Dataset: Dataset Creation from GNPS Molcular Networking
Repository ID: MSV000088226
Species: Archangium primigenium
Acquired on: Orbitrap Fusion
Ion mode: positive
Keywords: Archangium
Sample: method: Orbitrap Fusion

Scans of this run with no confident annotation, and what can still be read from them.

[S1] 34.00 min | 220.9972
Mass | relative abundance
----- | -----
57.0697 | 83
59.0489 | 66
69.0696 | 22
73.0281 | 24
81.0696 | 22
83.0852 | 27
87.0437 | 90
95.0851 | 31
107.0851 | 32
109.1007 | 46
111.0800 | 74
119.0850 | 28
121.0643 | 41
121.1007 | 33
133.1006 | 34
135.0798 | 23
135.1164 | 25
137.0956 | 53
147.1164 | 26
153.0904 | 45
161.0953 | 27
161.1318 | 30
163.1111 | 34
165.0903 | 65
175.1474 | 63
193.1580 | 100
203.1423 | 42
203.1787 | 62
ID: Small ions: 73.0281 C3H5O2+.

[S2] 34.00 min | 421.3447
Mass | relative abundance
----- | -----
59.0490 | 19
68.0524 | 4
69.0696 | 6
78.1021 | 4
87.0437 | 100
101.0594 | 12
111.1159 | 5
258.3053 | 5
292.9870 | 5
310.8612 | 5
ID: Small ions: 101.0594 C5H9O2+, 87.0437 C4H7O2+, 69.0696 C5H9+, 59.0490 C3H7O+.

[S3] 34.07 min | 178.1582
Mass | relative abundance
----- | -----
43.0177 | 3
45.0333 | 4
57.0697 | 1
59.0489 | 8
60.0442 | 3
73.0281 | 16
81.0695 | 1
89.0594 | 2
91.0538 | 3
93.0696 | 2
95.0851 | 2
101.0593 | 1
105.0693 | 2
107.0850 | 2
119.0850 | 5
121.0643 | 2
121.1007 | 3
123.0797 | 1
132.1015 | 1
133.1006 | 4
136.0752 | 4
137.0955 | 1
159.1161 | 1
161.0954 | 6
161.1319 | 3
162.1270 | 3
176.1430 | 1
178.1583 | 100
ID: C12H20N+; most likely C12H19N as [M+H]+. No structure assigned.

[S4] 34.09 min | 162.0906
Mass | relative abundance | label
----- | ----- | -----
43.0177 | 8 | C2H3O+ (loss of C8H9N)
45.0333 | 10 | C2H5O+ (loss of C8H7N)
46.0367 | 3 | 
57.0697 | 3 | 
59.0489 | 6 | C3H7O+ (loss of C7H5N)
73.0645 | 8 | C4H9O+ (loss of C6H3N)
81.0695 | 4 | C6H9+ (loss of C4H3NO)
89.0593 | 4 | 
93.0695 | 2 | 
95.0851 | 7 | C7H11+ (loss of C3HNO)
105.0694 | 100 | C8H9+ (loss of C2H3NO)
106.0727 | 13 | 
107.0851 | 5 | C8H11+ (loss of C2HNO)
109.0644 | 2 | 
109.1007 | 10 | 
119.0850 | 9 | C9H11+ (loss of HNCO)
121.1007 | 4 | 
122.0959 | 76 | 
123.0436 | 2 | 
123.0800 | 10 | C8H11O+ (loss of C2HN)
123.0992 | 11 | 
123.1164 | 4 | 
137.0592 | 4 | 
137.0956 | 8 | 
147.0799 | 7 | 
147.1162 | 6 | 
ID: Tentative composition C10H12NO+.

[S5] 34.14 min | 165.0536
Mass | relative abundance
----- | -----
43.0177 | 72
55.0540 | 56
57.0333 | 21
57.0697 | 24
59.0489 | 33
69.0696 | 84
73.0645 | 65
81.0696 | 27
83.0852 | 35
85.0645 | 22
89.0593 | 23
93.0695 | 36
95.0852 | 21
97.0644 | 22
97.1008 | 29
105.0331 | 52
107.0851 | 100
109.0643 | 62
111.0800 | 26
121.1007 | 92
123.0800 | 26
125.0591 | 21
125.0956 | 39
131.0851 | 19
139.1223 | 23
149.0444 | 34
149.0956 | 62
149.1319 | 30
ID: Precursor loses C2H4O2 to 105.0331. Small ions: 125.0591 C7H9O2+, 109.0643 C7H9O+, 97.0644 C6H9O+, 93.0695 C7H9+, 89.0593 C4H9O2+, 85.0645 C5H9O+, 81.0696 C6H9+, 73.0645 C4H9O+, 69.0696 C5H9+, 59.0489 C3H7O+, 57.0697 C4H9+, 57.0333 C3H5O+, 55.0540 C4H7+, 43.0177 C2H3O+. Often a marker: 89.0593 (polyethylene glycol unit); isomers are possible.

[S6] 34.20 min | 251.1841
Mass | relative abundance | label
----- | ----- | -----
57.0333 | 8 | C3H5O+ (loss of C9H22O4)
57.0697 | 3 | 
59.0489 | 100 | C3H7O+ (loss of C9H20O4)
71.0489 | 4 | 
73.0281 | 30 | C3H5O2+ (loss of C9H22O3)
87.0437 | 4 | 
89.0594 | 6 | C4H9O2+ (loss of C8H18O3)
95.0851 | 3 | 
99.0800 | 3 | 
101.0592 | 10 | C5H9O2+ (loss of C7H18O3)
107.0851 | 3 | 
109.0644 | 3 | 
109.1007 | 3 | 
117.0906 | 13 | C6H13O2+ (loss of C6H14O3)
123.0800 | 6 | C8H11O+ (loss of C4H16O4)
127.0748 | 3 | 
145.1006 | 3 | 
147.1164 | 4 | 
149.0955 | 3 | 
161.0954 | 3 | 
163.1112 | 3 | 
173.1318 | 3 | 
175.1113 | 3 | 
187.1474 | 3 | 
191.1423 | 6 | 
205.1581 | 5 | 
215.1422 | 6 | 
233.1528 | 14 | 
ID: C12H27O5+; most likely C12H26O5 as [M+H]+. No structure assigned.
Chance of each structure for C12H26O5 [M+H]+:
  Tetrapropylene glycol, CC(O)COC(C)COC(C)COC(C)CO (45%)
  CC(O)COC(C)COCC(C)OCC(C)O (4%)
  something else (51%)

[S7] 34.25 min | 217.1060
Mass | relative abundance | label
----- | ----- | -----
57.0697 | 13 | C4H9+ (loss of C6H8O5)
69.0697 | 8 | C5H9+ (loss of C5H8O5)
71.0489 | 12 | C4H7O+ (loss of C6H10O4)
72.0441 | 12 | 
73.0281 | 6 | C3H5O2+ (loss of C7H12O3)
73.0645 | 10 | C4H9O+ (loss of C6H8O4)
89.0593 | 20 | C4H9O2+ (loss of C6H8O3)
90.0546 | 17 | 
101.0593 | 15 | C5H9O2+ (loss of C5H8O3)
105.0695 | 12 | C8H9+ (loss of C2H8O5)
107.0850 | 7 | C8H11+ (loss of C2H6O5)
111.0436 | 49 | C6H7O2+ (loss of C4H10O3)
111.1163 | 8 | C8H15+ (loss of C2H2O5)
119.0851 | 9 | C9H11+ (loss of CH6O5)
129.0541 | 20 | C6H9O3+ (loss of C4H8O2)
143.0850 | 11 | 
145.1006 | 9 | 
155.0697 | 78 | C8H11O3+ (loss of C2H6O2)
157.1006 | 13 | 
159.1162 | 12 | 
161.0956 | 8 | 
170.1533 | 48 | 
171.1567 | 9 | 
173.0802 | 100 | C8H13O4+ (loss of C2H4O)
175.1111 | 6 | 
199.0958 | 11 | C10H15O4+ (loss of H2O)
199.1474 | 41 | 
217.1064 | 79 | C10H17O5+ (precursor)
ID: C10H17O5+; most likely C10H16O5 as [M+H]+. No structure assigned.
Chance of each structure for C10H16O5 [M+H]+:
  Lactone G (AA-DEG), O=C1CCCCC(=O)OCCOCCO1 (21%)
  something else (79%)

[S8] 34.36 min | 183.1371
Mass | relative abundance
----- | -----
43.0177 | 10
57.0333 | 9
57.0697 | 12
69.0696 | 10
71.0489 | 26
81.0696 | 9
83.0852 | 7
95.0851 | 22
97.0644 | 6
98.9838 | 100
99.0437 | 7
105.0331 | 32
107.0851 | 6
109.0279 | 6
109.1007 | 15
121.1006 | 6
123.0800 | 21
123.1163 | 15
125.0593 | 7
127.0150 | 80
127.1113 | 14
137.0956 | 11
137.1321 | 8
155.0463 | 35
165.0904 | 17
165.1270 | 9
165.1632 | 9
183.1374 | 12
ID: C11H19O2+; most likely C11H18O2 as [M+H]+. No structure assigned. Some main peaks are unassigned, so the spectrum may be mixed.

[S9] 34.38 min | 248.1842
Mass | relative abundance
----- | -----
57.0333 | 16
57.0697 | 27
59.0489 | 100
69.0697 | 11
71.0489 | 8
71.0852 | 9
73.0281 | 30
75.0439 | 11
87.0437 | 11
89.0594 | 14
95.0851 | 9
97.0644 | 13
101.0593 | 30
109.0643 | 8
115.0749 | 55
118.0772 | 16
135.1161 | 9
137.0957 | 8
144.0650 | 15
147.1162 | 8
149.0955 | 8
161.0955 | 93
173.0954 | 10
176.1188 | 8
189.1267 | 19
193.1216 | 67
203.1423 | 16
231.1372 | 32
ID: Small ions: 115.0749 C6H11O2+, 101.0593 C5H9O2+, 89.0594 C4H9O2+, 87.0437 C4H7O2+, 75.0439 C3H7O2+, 73.0281 C3H5O2+, 71.0852 C5H11+, 71.0489 C4H7O+, 69.0697 C5H9+, 59.0489 C3H7O+, 57.0697 C4H9+, 57.0333 C3H5O+. Candidate ion formulas, none certain: C12H26NO4+ 0.09.

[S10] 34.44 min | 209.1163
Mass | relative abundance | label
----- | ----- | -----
57.0333 | 10 | C3H5O+ (loss of C9H12O2)
57.0697 | 11 | C4H9+ (loss of C8H8O3)
59.0489 | 45 | C3H7O+ (loss of C9H10O2)
60.0523 | 10 | 
73.0645 | 100 | C4H9O+ (loss of C8H8O2)
74.0679 | 61 | 
82.0522 | 7 | 
89.0593 | 16 | 
93.0695 | 7 | C7H9+ (loss of C5H8O3)
95.0852 | 10 | C7H11+ (loss of C5H6O3)
107.0851 | 11 | C8H11+ (loss of C4H6O3)
109.1007 | 8 | C8H13+ (loss of C4H4O3)
115.0750 | 6 | C6H11O2+ (loss of C6H6O)
121.1007 | 10 | C9H13+ (loss of C3H4O3)
123.0800 | 7 | C8H11O+ (loss of C4H6O2)
125.0955 | 7 | C8H13O+ (loss of C4H4O2)
133.1007 | 11 | C10H13+ (loss of C2H4O3)
135.1163 | 10 | C10H15+ (loss of C2H2O3)
145.1006 | 7 | C11H13+ (loss of CH2O2 + H2O)
149.0956 | 10 | C10H13O+ (loss of C2H4O2)
149.1319 | 8 | 
151.1112 | 10 | C10H15O+ (loss of C2H2O2)
153.1267 | 13 | C10H17O+ (loss of C2O2)
163.1110 | 9 | C11H15O+ (loss of CH2O2)
173.1319 | 7 | 
191.1060 | 15 | C12H15O2+ (loss of H2O)
191.1424 | 15 | 
209.1176 | 15 | C12H17O3+ (precursor)
ID: C12H17O3+; most likely C12H16O3 as [M+H]+. No structure assigned.

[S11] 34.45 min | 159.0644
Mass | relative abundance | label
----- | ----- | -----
43.0177 | 100 | C2H3O+ (loss of C5H8O3)
46.0286 | 10 | 
55.0540 | 7 | C4H7+ (loss of C3H4O4)
57.0333 | 20 | C3H5O+ (loss of C4H6O3)
57.0697 | 22 | C4H9+ (loss of C3H2O4)
59.0490 | 9 | C3H7O+ (loss of C4H4O3)
60.0442 | 6 | 
69.0696 | 9 | C5H9+ (loss of C2H2O4)
71.0489 | 11 | C4H7O+ (loss of C3H4O3)
72.0442 | 8 | 
73.0281 | 27 | C3H5O2+ (loss of C4H6O2)
81.0696 | 13 | C6H9+ (loss of CH2O4)
86.0597 | 7 | 
87.0437 | 20 | C4H7O2+ (loss of C3H4O2)
95.0852 | 20 | 
97.0644 | 11 | C6H9O+ (loss of CH2O3)
99.0436 | 12 | C5H7O2+ (loss of C2H4O2)
99.0801 | 15 | 
102.0909 | 30 | 
113.0956 | 18 | 
114.0545 | 30 | 
117.0695 | 11 | 
123.0800 | 7 | 
127.0386 | 9 | C6H7O3+ (loss of CH4O)
131.0851 | 14 | 
141.0905 | 39 | 
141.1269 | 8 | 
159.0655 | 33 | C7H11O4+ (precursor)
ID: C7H11O4+; most likely C7H10O4 as [M+H]+. No structure assigned.

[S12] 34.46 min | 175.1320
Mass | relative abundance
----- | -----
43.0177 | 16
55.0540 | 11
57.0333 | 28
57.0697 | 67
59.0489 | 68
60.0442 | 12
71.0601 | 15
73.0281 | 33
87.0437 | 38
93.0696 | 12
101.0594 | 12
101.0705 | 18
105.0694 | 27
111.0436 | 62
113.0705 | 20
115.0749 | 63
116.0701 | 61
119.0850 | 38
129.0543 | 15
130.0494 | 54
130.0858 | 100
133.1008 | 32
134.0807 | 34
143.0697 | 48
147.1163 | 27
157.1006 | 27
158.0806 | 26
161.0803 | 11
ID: C9H19O3+; most likely C9H18O3 as [M+H]+. No structure assigned.

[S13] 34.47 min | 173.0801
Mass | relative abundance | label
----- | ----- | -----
43.0177 | 21 | C2H3O+ (loss of C6H10O3)
55.0540 | 9 | C4H7+ (loss of C4H6O4)
57.0333 | 13 | C3H5O+ (loss of C5H8O3)
57.0696 | 17 | C4H9+ (loss of C4H4O4)
59.0490 | 17 | C3H7O+ (loss of C5H6O3)
60.0442 | 22 | 
67.0540 | 94 | C5H7+ (loss of C3H6O4)
69.0696 | 19 | C5H9+ (loss of C3H4O4)
71.0489 | 14 | C4H7O+ (loss of C4H6O3)
73.0282 | 12 | C3H5O2+ (loss of C5H8O2)
85.0644 | 14 | C5H9O+ (loss of C3H4O3)
93.0695 | 20 | C7H9+ (loss of CH4O4)
95.0487 | 44 | C6H7O+ (loss of C2H6O3)
95.0851 | 30 | C7H11+ (loss of CH2O4)
97.0644 | 12 | C6H9O+ (loss of C2H4O3)
99.0437 | 11 | C5H7O2+ (loss of C3H6O2)
109.1007 | 19 | 
111.0435 | 15 | C6H7O2+ (loss of C2H6O2)
113.0593 | 28 | C6H9O2+ (loss of C2H4O2)
113.0958 | 9 | 
115.0749 | 9 | C6H11O2+ (loss of C2H2O2)
127.0750 | 12 | C7H11O2+ (loss of CH2O2)
131.0850 | 17 | 
137.0954 | 14 | 
145.1006 | 15 | 
155.0699 | 18 | C8H11O3+ (loss of H2O)
155.1061 | 32 | 
173.0812 | 100 | C8H13O4+ (precursor)
ID: C8H13O4+; most likely C8H12O4 as [M+H]+. No structure assigned.

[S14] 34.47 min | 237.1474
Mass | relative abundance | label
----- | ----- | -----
57.0697 | 49 | C4H9+ (loss of C10H12O3)
59.0489 | 69 | C3H7O+ (loss of C11H14O2)
69.0696 | 21 | C5H9+ (loss of C9H12O3)
71.0488 | 21 | C4H7O+ (loss of C10H14O2)
73.0281 | 40 | C3H5O2+ (loss of C11H16O)
81.0695 | 25 | C6H9+ (loss of C8H12O3)
83.0852 | 22 | C6H11+ (loss of C8H10O3)
87.0437 | 98 | C4H7O2+ (loss of C10H14O)
95.0851 | 37 | C7H11+ (loss of C7H10O3)
105.0694 | 21 | C8H9+ (loss of C6H12O3)
107.0851 | 24 | C8H11+ (loss of C6H10O3)
109.1007 | 31 | C8H13+ (loss of C6H8O3)
121.1006 | 36 | C9H13+ (loss of C5H8O3)
123.0799 | 21 | C8H11O+ (loss of C6H10O2)
133.1005 | 21 | C10H13+ (loss of C4H8O3)
135.1163 | 31 | C10H15+ (loss of C4H6O3)
151.1112 | 26 | C10H15O+ (loss of C4H6O2)
159.1163 | 25 | C12H15+ (loss of C2H6O3)
161.1319 | 43 | C12H17+ (loss of C2H4O3)
163.1112 | 23 | C11H15O+ (loss of C3H6O2)
175.1476 | 20 | C13H19+ (loss of CH2O3)
180.1458 | 28 | 
181.1216 | 22 | C11H17O2+ (loss of C3H4O)
191.1788 | 23 | 
201.1631 | 49 | 
219.1373 | 25 | C14H19O2+ (loss of H2O)
219.1736 | 100 | 
237.1484 | 21 | C14H21O3+ (precursor)
ID: C14H21O3+; most likely C14H20O3 as [M+H]+. No structure assigned.

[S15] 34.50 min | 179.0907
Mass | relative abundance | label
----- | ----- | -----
43.0177 | 14 | C2H3O+ (loss of C5H12O4)
45.0333 | 22 | C2H5O+ (loss of C5H10O4)
57.0696 | 6 | C4H9+ (loss of C3H6O5)
59.0489 | 37 | C3H7O+ (loss of C4H8O4)
60.0442 | 10 | 
73.0282 | 100 | C3H5O2+ (loss of C4H10O3)
81.0696 | 8 | C6H9+ (loss of CH6O5)
89.0594 | 18 | C4H9O2+ (loss of C3H6O3)
91.0538 | 9 | 
93.0695 | 5 | 
95.0852 | 6 | 
105.0695 | 9 | 
107.0850 | 7 | 
109.0644 | 4 | 
109.1006 | 5 | 
119.0850 | 28 | 
121.0643 | 15 | 
121.1007 | 9 | 
123.0799 | 7 | 
132.1015 | 5 | 
133.1007 | 18 | 
136.0752 | 11 | 
137.0957 | 7 | 
151.1114 | 8 | 
161.0955 | 35 | 
161.1319 | 19 | 
162.1270 | 7 | 
163.1324 | 5 | 
ID: C7H15O5+; most likely C7H14O5 as [M+H]+. No structure assigned.

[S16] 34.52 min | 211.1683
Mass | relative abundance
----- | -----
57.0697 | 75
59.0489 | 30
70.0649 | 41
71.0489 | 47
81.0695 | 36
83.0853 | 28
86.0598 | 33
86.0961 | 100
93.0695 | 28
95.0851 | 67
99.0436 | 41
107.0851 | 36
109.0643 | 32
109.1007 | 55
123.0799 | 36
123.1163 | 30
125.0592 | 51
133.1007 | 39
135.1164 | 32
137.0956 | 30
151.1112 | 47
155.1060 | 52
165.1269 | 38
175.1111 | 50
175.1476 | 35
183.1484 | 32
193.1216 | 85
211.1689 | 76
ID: Precursor loses 2 H2O to 175.1476, C2H6O to 165.1269, C4H8 to 155.1060. Small ions: 165.1269 C11H17O+, 155.1060 C9H15O2+, 151.1112 C10H15O+, 137.0956 C9H13O+, 135.1164 C10H15+, 125.0592 C7H9O2+, 123.1163 C9H15+, 123.0799 C8H11O+, 109.1007 C8H13+, 109.0643 C7H9O+, 107.0851 C8H11+, 99.0436 C5H7O2+, 95.0851 C7H11+, 93.0695 C7H9+, 83.0853 C6H11+, 81.0695 C6H9+, 71.0489 C4H7O+, 59.0489 C3H7O+, 57.0697 C4H9+.

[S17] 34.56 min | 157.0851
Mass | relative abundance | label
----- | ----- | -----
43.0177 | 31 | C2H3O+ (loss of C6H10O2)
55.0540 | 28 | C4H7+ (loss of C4H6O3)
57.0333 | 12 | C3H5O+ (loss of C5H8O2)
57.0697 | 26 | C4H9+ (loss of C4H4O3)
59.0490 | 11 | C3H7O+ (loss of C5H6O2)
69.0697 | 100 | C5H9+ (loss of C3H4O3)
71.0489 | 17 | C4H7O+ (loss of C4H6O2)
73.0282 | 18 | C3H5O2+ (loss of C5H8O)
73.0645 | 11 | C4H9O+ (loss of C4H4O2)
81.0696 | 19 | C6H9+ (loss of C2H4O3)
83.0488 | 15 | C5H7O+ (loss of C3H6O2)
83.0852 | 23 | C6H11+ (loss of C2H2O3)
85.0644 | 9 | C5H9O+ (loss of C3H4O2)
87.0437 | 13 | C4H7O2+ (loss of C4H6O)
93.0695 | 20 | C7H9+ (loss of CH2O2 + H2O)
95.0852 | 21 | C7H11+ (loss of CH2O3)
97.0644 | 49 | C6H9O+ (loss of C2H4O2)
97.1008 | 91 | 
99.0800 | 9 | C6H11O+ (loss of C2H2O2)
102.0909 | 15 | 
110.1041 | 12 | 
111.0800 | 28 | C7H11O+ (loss of CH2O2)
111.1164 | 88 | 
121.1007 | 30 | 
139.0749 | 30 | C8H11O2+ (loss of H2O)
139.1113 | 69 | 
141.0905 | 10 | 
157.0853 | 21 | C8H13O3+ (precursor)
ID: C8H13O3+; most likely C8H12O3 as [M+H]+. No structure assigned.

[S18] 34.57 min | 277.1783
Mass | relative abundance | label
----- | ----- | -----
57.0697 | 25 | C4H9+
59.0489 | 9 | C3H7O+
60.0442 | 18 | 
71.0852 | 4 | C5H11+
73.0281 | 19 | C3H5O2+
87.0437 | 28 | C4H7O2+ (loss of C13H18O)
89.0592 | 3 | 
95.0852 | 3 | C7H11+ (loss of C10H14O3)
97.0642 | 3 | C6H9O+ (loss of C11H16O2)
101.0705 | 6 | 
109.1006 | 4 | C8H13+ (loss of C9H12O3)
115.0749 | 4 | C6H11O2+ (loss of C11H14O)
123.0041 | 11 | 
127.1112 | 4 | C8H15O+ (loss of C9H10O2)
145.1004 | 3 | C11H13+ (loss of C6H12O3)
157.0487 | 3 | 
159.1163 | 5 | C12H15+ (loss of C5H10O3)
165.0143 | 12 | 
165.0544 | 2 | C9H9O3+ (loss of C8H16)
171.1375 | 5 | C10H19O2+ (loss of C7H6O)
183.1160 | 5 | C14H15+ (loss of C3H10O3)
201.1274 | 3 | C14H17O+ (loss of C3H8O2)
221.1163 | 14 | C13H17O3+ (loss of C4H8)
221.1531 | 3 | C14H21O2+ (loss of C3H4O)
235.1685 | 58 | C15H23O2+ (loss of C2H2O)
236.1716 | 5 | 
241.1435 | 3 | 
277.1787 | 100 | C17H25O3+ (precursor)
ID: Tentative composition C17H25O3+.

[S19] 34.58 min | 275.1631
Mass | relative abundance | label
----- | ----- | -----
57.0697 | 54 | C4H9+
59.0490 | 19 | C3H7O+
60.0442 | 39 | 
69.0695 | 9 | C5H9+
71.0852 | 10 | C5H11+
73.0281 | 35 | C3H5O2+
87.0437 | 47 | C4H7O2+ (loss of C13H16O)
89.0593 | 9 | 
93.0694 | 5 | C7H9+ (loss of C10H14O3)
95.0850 | 8 | C7H11+ (loss of C10H12O3)
97.0642 | 6 | C6H9O+ (loss of C11H14O2)
101.0593 | 8 | C5H9O2+ (loss of C12H14O)
101.0706 | 12 | 
107.0851 | 5 | C8H11+ (loss of C9H12O3)
109.1008 | 7 | C8H13+ (loss of C9H10O3)
115.0749 | 8 | C6H11O2+ (loss of C11H12O)
123.0041 | 27 | 
137.0958 | 6 | C9H13O+ (loss of C8H10O2)
159.1162 | 7 | C12H15+ (loss of C5H8O3)
161.0953 | 5 | C11H13O+ (loss of C6H10O2)
165.0145 | 19 | 
171.1375 | 10 | C10H19O2+ (loss of C7H4O)
183.1163 | 5 | C14H15+ (loss of C3H8O3)
217.1580 | 5 | C15H21O+ (loss of C2H2O2)
221.1165 | 31 | C13H17O3+ (loss of C4H6)
235.1298 | 4 | 
235.1685 | 100 | 
236.1721 | 7 | 
ID: Tentative composition C17H23O3+.
